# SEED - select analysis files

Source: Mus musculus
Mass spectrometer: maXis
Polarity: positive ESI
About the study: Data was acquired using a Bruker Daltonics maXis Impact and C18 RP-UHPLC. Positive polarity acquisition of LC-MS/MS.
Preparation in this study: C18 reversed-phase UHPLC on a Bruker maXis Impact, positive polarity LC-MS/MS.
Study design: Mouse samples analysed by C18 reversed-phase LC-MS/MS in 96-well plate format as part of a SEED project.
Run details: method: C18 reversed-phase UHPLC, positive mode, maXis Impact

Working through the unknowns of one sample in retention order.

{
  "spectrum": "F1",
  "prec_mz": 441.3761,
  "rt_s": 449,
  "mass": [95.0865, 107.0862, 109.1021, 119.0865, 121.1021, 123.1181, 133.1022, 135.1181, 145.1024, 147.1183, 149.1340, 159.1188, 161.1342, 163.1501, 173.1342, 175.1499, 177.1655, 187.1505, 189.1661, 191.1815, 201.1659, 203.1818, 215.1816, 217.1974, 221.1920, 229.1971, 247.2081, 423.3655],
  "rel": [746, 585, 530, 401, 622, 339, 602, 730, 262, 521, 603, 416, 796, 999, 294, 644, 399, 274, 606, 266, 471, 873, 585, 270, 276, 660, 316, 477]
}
Ion formula C30H49O2+; adduct and structure open. Likely class: Prenol lipids.
Peak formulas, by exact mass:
  95.0865 = C7H11+
  107.0862 = C8H11+
  109.1021 = C8H13+
  119.0865 = C9H11+
  121.1021 = C9H13+
  123.1181 = C9H15+
  133.1022 = C10H13+
  135.1181 = C10H15+
  145.1024 = C11H13+
  147.1183 = C11H15+
  149.1340 = C11H17+
  173.1342 = C13H17+
  175.1499 = C13H19+
  177.1655 = C13H21+
  215.1816 = C16H23+
  221.1920 = C15H25O+
  229.1971 = C17H25+
  247.2081 = C17H27O+
  423.3655 = C30H47O+ loss of H2O

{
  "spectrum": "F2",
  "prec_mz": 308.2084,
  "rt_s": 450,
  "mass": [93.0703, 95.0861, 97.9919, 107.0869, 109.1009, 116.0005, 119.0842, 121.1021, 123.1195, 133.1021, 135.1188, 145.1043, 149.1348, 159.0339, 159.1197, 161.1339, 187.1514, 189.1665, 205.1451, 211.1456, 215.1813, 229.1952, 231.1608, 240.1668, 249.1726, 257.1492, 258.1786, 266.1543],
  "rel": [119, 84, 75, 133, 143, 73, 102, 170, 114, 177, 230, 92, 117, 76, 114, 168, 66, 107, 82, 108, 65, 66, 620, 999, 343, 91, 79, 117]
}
Small ions: 109.1009 C8H13+, 107.0869 C8H11+, 95.0861 C7H11+, 93.0703 C7H9+.

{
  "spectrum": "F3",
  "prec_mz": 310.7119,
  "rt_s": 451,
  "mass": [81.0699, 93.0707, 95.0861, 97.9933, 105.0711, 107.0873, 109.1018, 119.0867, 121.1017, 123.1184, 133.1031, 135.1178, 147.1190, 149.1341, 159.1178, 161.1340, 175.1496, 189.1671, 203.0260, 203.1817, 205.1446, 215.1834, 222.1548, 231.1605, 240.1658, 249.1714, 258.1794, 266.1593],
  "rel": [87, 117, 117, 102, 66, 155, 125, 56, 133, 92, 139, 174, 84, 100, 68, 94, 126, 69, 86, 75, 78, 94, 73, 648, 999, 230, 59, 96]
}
Small ions: 109.1018 C8H13+, 105.0711 C8H9+, 95.0861 C7H11+, 93.0707 C7H9+, 81.0699 C6H9+.

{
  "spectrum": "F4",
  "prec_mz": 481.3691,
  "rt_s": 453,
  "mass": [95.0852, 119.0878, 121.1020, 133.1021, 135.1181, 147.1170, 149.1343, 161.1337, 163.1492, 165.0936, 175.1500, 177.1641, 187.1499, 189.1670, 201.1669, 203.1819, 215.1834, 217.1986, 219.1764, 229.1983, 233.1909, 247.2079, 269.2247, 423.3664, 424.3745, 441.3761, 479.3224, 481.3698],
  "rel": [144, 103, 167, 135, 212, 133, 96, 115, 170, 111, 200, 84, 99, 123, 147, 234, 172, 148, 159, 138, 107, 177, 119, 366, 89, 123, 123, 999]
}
Ion C30H50NaO3+, likely [M+Na]+ of C30H50O3; structure open.
Peak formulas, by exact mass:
  95.0852 = C7H11+
  121.1020 = C9H13+
  133.1021 = C10H13+
  135.1181 = C10H15+
  147.1170 = C11H15+
  161.1337 = C12H17+
  163.1492 = C12H19+
  177.1641 = C13H21+
  187.1499 = C14H19+
  219.1764 = C15H23O+
  233.1909 = C16H25O+
  247.2079 = C17H27O+
  423.3664 = C30H47O+ loss of H3NaO2
  441.3761 = C30H49O2+ loss of HNaO
  481.3698 = precursor

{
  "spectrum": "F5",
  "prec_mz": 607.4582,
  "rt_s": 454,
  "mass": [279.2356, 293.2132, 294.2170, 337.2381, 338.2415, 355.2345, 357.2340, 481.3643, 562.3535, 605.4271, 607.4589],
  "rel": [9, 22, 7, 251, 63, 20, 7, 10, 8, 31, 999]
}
Tentative composition C34H64NaO7+.
Peak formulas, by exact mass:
  293.2132 = C18H29O3+
  607.4589 = precursor

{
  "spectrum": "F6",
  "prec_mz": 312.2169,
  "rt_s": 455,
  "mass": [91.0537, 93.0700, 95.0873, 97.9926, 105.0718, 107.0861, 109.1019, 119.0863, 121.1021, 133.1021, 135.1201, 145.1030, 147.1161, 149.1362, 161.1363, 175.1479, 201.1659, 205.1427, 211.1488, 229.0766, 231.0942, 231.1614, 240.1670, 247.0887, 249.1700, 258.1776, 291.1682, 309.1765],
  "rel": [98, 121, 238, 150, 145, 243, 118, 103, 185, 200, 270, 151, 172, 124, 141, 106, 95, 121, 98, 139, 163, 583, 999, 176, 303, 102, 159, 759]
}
Tentative composition C17H30NO4+. This spectrum alone may not be enough to confirm it. Much of the strong signal is not assigned to this ion.

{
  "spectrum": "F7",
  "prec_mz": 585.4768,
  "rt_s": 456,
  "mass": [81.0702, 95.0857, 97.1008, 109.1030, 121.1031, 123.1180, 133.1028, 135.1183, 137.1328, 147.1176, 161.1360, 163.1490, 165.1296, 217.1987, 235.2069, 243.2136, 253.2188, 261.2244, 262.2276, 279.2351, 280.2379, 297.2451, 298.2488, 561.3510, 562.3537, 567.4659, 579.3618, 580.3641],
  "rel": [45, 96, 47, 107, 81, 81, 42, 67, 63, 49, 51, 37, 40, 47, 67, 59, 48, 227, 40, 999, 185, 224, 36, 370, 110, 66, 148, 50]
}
Tentative composition C34H65O7+. This scan alone may not settle the call. Much of the strong signal is not assigned to this ion.

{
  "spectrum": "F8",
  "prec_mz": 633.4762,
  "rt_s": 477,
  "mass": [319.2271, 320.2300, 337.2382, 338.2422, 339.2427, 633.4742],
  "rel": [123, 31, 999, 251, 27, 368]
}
Ion C36H66NaO7+, likely [M+Na]+ of C36H66O7; structure open.
Candidates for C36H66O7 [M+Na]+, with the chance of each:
  CCCCCC=CCC(O)C(O)CCCCCCCC(=O)OC(CCCCCCCC(=O)O)C(O)CC=CCCCCC (in silico): 0.06
  CCCCCC=CCC(O)C(O)CCCCCCCC(=O)OC(CC=CCCCCC)C(O)CCCCCCCC(=O)O (in silico): 0.03
  CCCCCCC(O)CC=CCCCCCCC(O)C(=O)OC(CCCCCCC=CCC(O)CCCCCC)C(=O)O (in silico): 0.03
  something else: 0.88

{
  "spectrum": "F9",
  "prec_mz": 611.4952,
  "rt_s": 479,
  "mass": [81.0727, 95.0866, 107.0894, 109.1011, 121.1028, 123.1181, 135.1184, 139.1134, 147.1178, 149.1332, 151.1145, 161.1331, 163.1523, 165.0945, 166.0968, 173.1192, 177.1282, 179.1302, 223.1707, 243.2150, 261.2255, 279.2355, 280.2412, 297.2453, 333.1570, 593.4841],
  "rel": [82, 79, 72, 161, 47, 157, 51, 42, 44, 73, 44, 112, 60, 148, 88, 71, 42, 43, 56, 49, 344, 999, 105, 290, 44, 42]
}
Small ions: 161.1331 C12H17+, 149.1332 C11H17+, 123.1181 C9H15+, 109.1011 C8H13+, 95.0866 C7H11+.

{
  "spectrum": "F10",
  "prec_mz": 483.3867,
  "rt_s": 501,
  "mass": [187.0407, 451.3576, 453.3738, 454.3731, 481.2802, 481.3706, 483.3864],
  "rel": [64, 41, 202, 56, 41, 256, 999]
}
Tentative formulas, best first: C32H51O3+ 0.24.

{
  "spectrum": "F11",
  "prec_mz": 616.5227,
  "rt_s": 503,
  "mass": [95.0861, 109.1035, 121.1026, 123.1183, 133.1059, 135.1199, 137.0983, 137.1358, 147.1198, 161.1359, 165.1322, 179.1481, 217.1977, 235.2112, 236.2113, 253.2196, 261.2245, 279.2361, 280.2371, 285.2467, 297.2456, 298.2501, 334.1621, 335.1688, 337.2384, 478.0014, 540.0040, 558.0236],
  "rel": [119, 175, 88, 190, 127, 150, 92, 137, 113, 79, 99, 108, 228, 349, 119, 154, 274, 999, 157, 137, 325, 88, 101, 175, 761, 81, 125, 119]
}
Small ions: 123.1183 C9H15+, 121.1026 C9H13+, 95.0861 C7H11+.

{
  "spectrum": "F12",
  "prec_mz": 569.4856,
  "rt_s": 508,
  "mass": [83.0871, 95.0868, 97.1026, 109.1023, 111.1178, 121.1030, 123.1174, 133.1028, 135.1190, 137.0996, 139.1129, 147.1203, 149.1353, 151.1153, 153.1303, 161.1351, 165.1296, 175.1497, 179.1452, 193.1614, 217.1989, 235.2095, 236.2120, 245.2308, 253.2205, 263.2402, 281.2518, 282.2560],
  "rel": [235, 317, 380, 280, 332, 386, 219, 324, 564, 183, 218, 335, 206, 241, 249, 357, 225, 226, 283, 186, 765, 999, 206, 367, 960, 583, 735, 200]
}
Small ions: 139.1129 C9H15O+, 123.1174 C9H15+, 111.1178 C8H15+, 109.1023 C8H13+, 97.1026 C7H13+, 95.0868 C7H11+.

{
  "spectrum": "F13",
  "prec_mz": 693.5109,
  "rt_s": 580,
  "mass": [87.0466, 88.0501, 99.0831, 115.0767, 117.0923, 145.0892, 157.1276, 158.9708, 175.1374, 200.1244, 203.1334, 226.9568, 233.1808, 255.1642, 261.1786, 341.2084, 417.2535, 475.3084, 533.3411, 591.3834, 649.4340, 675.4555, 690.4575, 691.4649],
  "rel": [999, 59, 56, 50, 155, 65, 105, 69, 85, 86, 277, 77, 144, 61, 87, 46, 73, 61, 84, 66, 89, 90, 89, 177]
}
Small ions: 117.0923 C6H13O2+, 115.0767 C6H11O2+.

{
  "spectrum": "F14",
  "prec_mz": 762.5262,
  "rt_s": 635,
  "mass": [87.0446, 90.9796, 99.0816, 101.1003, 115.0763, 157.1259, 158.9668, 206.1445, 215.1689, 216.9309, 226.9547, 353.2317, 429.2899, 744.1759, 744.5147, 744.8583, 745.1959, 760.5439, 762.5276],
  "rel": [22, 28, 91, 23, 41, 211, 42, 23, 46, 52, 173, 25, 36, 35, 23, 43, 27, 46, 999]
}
Losses from the precursor: H2O to 744.5147. Small ions: 115.0763 C6H11O2+, 99.0816 C6H11O+, 87.0446 C4H7O2+.

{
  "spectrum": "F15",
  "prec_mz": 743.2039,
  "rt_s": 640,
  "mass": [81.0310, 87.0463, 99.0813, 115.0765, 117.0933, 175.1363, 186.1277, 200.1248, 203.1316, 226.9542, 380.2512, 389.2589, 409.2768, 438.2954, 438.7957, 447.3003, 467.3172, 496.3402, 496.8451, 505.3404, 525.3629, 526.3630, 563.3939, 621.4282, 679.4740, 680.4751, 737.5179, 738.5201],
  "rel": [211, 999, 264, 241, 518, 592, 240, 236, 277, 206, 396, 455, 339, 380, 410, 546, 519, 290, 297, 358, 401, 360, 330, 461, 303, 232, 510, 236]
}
Small ions: 115.0765 C6H11O2+, 99.0813 C6H11O+.
